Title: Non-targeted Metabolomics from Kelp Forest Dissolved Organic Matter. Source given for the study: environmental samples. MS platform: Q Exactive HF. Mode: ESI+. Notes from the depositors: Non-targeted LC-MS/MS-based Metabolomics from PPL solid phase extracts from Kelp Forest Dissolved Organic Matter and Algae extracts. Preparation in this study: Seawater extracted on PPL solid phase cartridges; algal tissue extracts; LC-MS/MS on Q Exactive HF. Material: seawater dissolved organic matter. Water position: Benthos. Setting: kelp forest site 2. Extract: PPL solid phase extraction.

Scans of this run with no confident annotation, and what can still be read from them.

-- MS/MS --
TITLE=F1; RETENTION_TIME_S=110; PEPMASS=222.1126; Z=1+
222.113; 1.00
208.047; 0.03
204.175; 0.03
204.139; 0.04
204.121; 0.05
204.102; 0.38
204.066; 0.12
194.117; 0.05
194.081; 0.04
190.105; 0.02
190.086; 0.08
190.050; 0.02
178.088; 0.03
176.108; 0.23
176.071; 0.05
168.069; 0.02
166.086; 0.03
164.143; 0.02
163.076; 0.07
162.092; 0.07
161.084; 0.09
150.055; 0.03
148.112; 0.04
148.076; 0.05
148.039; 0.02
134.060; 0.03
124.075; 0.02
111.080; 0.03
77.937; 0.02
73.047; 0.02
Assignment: C12H16NO3+; most likely C12H15NO3 as [M+H]+. No structure assigned. Estimated probability 0.86.
Peak assignments: 111.080 C7H11O+ (C5H5NO2 lost); 124.075 C7H10NO+ (C5H6O2 lost); 134.060 C8H8NO+ (C4H8O2 lost); 148.076 C9H10NO+ (C3H6O2 lost); 148.112 C10H14N+ (C2H2O3 lost); 150.055 C8H8NO2+ (C4H8O lost); 161.084 C10H11NO+•; 162.092 C10H12NO+ (C2H4O2 lost); 163.076 C10H11O2+ (C2H5NO lost); 166.086 C9H12NO2+ (C3H4O lost); 176.071 C10H10NO2+ (C2H6O lost); 176.108 C11H14NO+ (CH2O2 lost); 178.088 C10H12NO2+ (C2H4O lost); 190.086 C11H12NO2+ (CH4O lost); 194.081 C10H12NO3+ (C2H4 lost); 194.117 C11H16NO2+ (CO lost); 204.102 C12H14NO2+ (H2O lost); 222.113 C12H16NO3+ precursor

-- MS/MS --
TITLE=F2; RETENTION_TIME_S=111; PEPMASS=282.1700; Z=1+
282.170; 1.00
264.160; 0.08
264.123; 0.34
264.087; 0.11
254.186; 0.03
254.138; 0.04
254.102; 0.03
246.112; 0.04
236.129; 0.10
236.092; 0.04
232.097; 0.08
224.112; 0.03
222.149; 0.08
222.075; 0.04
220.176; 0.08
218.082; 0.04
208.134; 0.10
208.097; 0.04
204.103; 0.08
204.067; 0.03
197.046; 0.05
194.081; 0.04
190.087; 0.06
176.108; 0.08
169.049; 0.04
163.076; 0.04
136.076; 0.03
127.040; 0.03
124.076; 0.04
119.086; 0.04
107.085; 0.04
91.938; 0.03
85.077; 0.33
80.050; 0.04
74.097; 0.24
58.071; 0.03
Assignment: Ion formula C15H24NO4+; adduct and structure open.

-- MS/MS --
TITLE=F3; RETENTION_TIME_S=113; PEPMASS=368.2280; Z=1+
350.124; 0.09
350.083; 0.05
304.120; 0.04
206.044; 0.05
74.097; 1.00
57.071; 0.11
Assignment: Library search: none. Formula candidates: C16H34NO8+ (46% of fragment height). By mass alone: 74.097 C4H12N+.

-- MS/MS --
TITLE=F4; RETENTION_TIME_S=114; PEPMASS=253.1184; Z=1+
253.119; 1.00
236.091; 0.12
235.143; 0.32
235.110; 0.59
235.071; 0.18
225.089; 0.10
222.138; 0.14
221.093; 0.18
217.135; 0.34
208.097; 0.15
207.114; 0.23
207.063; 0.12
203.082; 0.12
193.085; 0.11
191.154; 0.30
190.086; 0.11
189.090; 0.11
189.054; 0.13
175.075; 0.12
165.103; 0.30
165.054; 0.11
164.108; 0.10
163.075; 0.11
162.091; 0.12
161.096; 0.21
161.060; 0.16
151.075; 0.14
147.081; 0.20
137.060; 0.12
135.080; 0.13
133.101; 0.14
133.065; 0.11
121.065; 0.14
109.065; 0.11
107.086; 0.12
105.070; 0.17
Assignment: Ion formula C12H17N2O4+; adduct and structure open. Estimated probability 0.99.
Peak assignments: 105.070 C8H9+ (C4H8N2O4 lost); 107.086 C8H11+ (C4H6N2O4 lost); 109.065 C7H9O+ (C5H8N2O3 lost); 121.065 C8H9O+ (C4H8N2O3 lost); 133.065 C9H9O+ (C3H8N2O3 lost); 133.101 C10H13+ (C2H4N2O4 lost); 135.080 C9H11O+ (C3H6N2O3 lost); 137.060 C8H9O2+ (C4H8N2O2 lost); 147.081 C10H11O+ (C2H6N2O3 lost); 151.075 C9H11O2+ (C3H6N2O2 lost); 161.060 C10H9O2+ (C2H8N2O2 lost); 161.096 C11H13O+ (CH4N2O3 lost); 162.091 C10H12NO+ (C2H5NO3 lost); 163.075 C10H11O2+ (C2H6N2O2 lost); 164.108 C10H14NO+ (C2H3NO3 lost); 165.054 C9H9O3+ (C3H8N2O lost); 165.103 C9H13N2O+ (C3H4O3 lost); 175.075 C11H11O2+ (CH6N2O2 lost); 190.086 C11H12NO2+ (CH5NO2 lost); 203.082 C11H11N2O2+ (CH6O2 lost); 207.114 C11H15N2O2+ (CH2O2 lost); 208.097 C11H14NO3+ (CH3NO lost); 221.093 C11H13N2O3+ (CH4O lost); 253.119 C12H17N2O4+ precursor

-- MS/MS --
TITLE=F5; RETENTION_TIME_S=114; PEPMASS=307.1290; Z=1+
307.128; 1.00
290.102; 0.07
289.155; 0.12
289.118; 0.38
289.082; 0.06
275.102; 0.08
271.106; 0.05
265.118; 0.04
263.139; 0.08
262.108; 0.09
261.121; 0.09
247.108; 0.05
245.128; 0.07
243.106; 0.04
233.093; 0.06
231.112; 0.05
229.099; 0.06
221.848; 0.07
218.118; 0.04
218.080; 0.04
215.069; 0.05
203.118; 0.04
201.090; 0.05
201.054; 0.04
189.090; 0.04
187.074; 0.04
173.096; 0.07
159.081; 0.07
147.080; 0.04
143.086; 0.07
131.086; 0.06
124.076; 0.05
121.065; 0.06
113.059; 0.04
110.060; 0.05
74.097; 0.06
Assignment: C15H19N2O5+; most likely C15H18N2O5 as [M+H]+. No structure assigned. Estimated probability 0.71.
Peak assignments: 74.097 C4H12N+; 110.060 C6H8NO+ (C9H11NO4 lost); 113.059 C6H9O2+ (C9H10N2O3 lost); 121.065 C8H9O+ (C7H10N2O4 lost); 124.076 C7H10NO+ (C8H9NO4 lost); 131.086 C10H11+ (C5H8N2O5 lost); 143.086 C11H11+ (C4H8N2O5 lost); 147.080 C10H11O+ (C5H8N2O4 lost); 159.081 C11H11O+ (C4H8N2O4 lost); 173.096 C12H13O+ (C3H6N2O4 lost); 203.118 C12H15N2O+ (C3H4O4 lost); 218.118 C13H16NO2+ (C2H3NO3 lost); 229.099 C13H13N2O2+ (C2H6O3 lost); 233.093 C12H13N2O3+ (C3H6O2 lost); 247.108 C13H15N2O3+ (C2H4O2 lost); 262.108 C14H16NO4+ (CH3NO lost); 263.139 C14H19N2O3+ (CO2 lost); 265.118 C13H17N2O4+ (C2H2O lost); 275.102 C14H15N2O4+ (CH4O lost); 290.102 C15H16NO5+ (NH3 lost); 307.128 C15H19N2O5+ precursor

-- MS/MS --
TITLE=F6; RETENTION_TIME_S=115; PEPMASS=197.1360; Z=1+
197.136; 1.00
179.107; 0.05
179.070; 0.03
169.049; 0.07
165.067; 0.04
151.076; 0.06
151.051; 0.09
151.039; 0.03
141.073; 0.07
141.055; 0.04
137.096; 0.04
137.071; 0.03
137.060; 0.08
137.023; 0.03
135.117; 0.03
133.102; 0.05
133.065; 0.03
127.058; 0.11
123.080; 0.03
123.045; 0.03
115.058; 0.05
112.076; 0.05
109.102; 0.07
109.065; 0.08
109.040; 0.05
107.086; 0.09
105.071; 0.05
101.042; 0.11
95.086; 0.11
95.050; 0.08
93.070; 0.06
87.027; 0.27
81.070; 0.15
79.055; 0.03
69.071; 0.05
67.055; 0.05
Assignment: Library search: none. No formula scored well. Mass differences fit C4H8 to 141.073. By mass alone: 135.117 C10H15+, 109.102 C8H13+, 107.086 C8H11+, 93.070 C7H9+, 81.070 C6H9+, 79.055 C6H7+.

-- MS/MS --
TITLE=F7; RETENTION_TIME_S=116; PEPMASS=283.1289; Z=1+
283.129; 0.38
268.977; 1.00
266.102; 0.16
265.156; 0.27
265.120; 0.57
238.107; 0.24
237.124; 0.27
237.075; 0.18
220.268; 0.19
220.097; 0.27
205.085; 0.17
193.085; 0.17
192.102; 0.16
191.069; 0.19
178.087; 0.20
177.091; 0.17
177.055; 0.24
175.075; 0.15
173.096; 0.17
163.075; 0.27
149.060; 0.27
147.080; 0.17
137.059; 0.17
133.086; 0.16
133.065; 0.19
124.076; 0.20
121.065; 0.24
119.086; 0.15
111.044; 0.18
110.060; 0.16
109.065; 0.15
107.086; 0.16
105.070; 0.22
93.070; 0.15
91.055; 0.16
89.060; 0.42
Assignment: Tentative composition C13H19N2O5+. Estimated probability 0.55.
Peak assignments: 89.060 C4H9O2+ (C9H10N2O3 lost); 91.055 C7H7+ (C6H12N2O5 lost); 93.070 C7H9+ (C6H10N2O5 lost); 105.070 C8H9+ (C5H10N2O5 lost); 107.086 C8H11+ (C5H8N2O5 lost); 109.065 C7H9O+ (C6H10N2O4 lost); 110.060 C6H8NO+ (C7H11NO4 lost); 111.044 C6H7O2+ (C7H12N2O3 lost); 119.086 C9H11+ (C4H8N2O5 lost); 121.065 C8H9O+ (C5H10N2O4 lost); 124.076 C7H10NO+ (C6H9NO4 lost); 133.065 C9H9O+ (C4H10N2O4 lost); 133.086 C6H13O3+ (C7H6N2O2 lost); 137.059 C8H9O2+ (C5H10N2O3 lost); 147.080 C10H11O+ (C3H8N2O4 lost); 149.060 C9H9O2+ (C4H10N2O3 lost); 163.075 C10H11O2+ (C3H8N2O3 lost); 173.096 C12H13O+ (CH6N2O4 lost); 177.055 C10H9O3+ (C3H10N2O2 lost); 177.091 C11H13O2+ (C2H6N2O3 lost); 178.087 C10H12NO2+ (C3H7NO3 lost); 192.102 C11H14NO2+ (C2H5NO3 lost); 220.097 C12H14NO3+ (CH5NO2 lost); 237.124 C12H17N2O3+ (CH2O2 lost); 265.120 C13H17N2O4+ (H2O lost); 283.129 C13H19N2O5+ precursor

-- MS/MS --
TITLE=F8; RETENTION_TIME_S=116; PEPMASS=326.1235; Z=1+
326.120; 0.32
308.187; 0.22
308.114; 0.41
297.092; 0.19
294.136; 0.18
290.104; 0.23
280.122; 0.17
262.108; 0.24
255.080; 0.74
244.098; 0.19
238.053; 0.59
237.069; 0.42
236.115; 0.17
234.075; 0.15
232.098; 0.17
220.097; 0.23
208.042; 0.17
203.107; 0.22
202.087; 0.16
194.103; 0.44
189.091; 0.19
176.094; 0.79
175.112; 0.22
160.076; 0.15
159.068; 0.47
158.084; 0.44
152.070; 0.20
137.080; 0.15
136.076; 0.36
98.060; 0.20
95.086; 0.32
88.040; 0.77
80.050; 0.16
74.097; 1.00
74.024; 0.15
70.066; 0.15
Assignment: Tentatively O=C(O)CCCC(NC(Cc1ccc(O)cc1)C(=O)O)C(=O)O (C15H19NO7, [M+H]+). This scan alone may not settle the call. Estimated probability 0.69.
Peak assignments: 70.066 C4H8N+; 74.024 C2H4NO2+; 74.097 C4H12N+; 80.050 C5H6N+; 88.040 C3H6NO2+; 95.086 C7H11+; 98.060 C5H8NO+; 136.076 C8H10NO+ (C7H10O6 lost); 152.070 C8H10NO2+ (C7H10O5 lost); 159.068 C10H9NO+•; 160.076 C10H10NO+ (C5H10O6 lost); 175.112 C12H15O+ (C3H5NO6 lost); 189.091 C12H13O2+ (C3H7NO5 lost); 194.103 C7H16NO5+ (C8H4O2 lost); 202.087 C12H12NO2+ (C3H8O5 lost); 203.107 C13H15O2+ (C2H5NO5 lost); 220.097 C12H14NO3+ (C3H6O4 lost); 232.098 C13H14NO3+ (C2H6O4 lost); 244.098 C14H14NO3+ (CH6O4 lost); 262.108 C14H16NO4+ (CH2O2 + H2O lost); 290.104 C15H16NO5+ (2 H2O lost); 308.114 C15H18NO6+ (H2O lost)
Possible structures for C15H19NO7 [M+H]+ (probability): 0.69 O=C(O)CCCC(NC(Cc1ccc(O)cc1)C(=O)O)C(=O)O; 0.31 other
